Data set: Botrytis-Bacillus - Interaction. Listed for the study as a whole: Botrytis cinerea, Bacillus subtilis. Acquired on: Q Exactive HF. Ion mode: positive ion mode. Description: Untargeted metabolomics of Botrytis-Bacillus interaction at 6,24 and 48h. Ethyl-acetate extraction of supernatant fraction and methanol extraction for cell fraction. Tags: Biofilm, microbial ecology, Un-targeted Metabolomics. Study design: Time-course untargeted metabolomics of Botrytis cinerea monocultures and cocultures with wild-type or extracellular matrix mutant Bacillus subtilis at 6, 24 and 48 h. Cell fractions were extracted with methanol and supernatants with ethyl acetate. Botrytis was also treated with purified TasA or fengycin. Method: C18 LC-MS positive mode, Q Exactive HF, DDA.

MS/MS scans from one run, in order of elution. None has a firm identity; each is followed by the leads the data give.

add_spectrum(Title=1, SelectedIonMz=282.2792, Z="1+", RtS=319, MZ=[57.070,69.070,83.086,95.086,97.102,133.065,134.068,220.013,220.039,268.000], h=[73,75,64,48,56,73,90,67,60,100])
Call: Composition C18H36NO+; not identified further.

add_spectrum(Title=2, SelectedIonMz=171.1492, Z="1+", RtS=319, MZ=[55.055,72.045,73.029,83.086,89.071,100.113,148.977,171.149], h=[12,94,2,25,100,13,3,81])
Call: Fragments: 89.071 C3H9N2O+, 72.045 C3H6NO+. Likely formula C9H18N2O ([M+H]+, ion C9H19N2O+). Estimated probability 0.90.
Chance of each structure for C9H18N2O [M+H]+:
- 3-Cyclohexyl-1,1-dimethylurea, CN(C)C(=O)NC1CCCCC1, p=0.28
- something else, p=0.72

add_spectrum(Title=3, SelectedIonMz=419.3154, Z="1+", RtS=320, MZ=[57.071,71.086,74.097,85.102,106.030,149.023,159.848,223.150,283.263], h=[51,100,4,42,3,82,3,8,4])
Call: Fragments: 149.023 C8H5O3+, 85.102 C6H13+, 71.086 C5H11+, 57.071 C4H9+. Likely formula C26H42O4 ([M+H]+, ion C26H43O4+). Likely class: Benzene and substituted derivatives. Estimated probability 0.97.
Chance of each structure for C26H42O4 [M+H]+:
- Diisononyl phthalate, CC(C)CCCCCCOC(=O)c1ccccc1C(=O)OCCCCCCC(C)C, p=0.30
- Bis(3,5,5-trimethylhexyl) phthalate, CC(CCOC(=O)c1ccccc1C(=O)OCCC(C)CC(C)(C)C)CC(C)(C)C, p=0.05
- bis(2,4-dimethylheptyl) benzene-1,2-dicarboxylate, CCCC(C)CC(C)COC(=O)c1ccccc1C(=O)OCC(C)CC(C)CCC, p=0.03
- something else, p=0.62
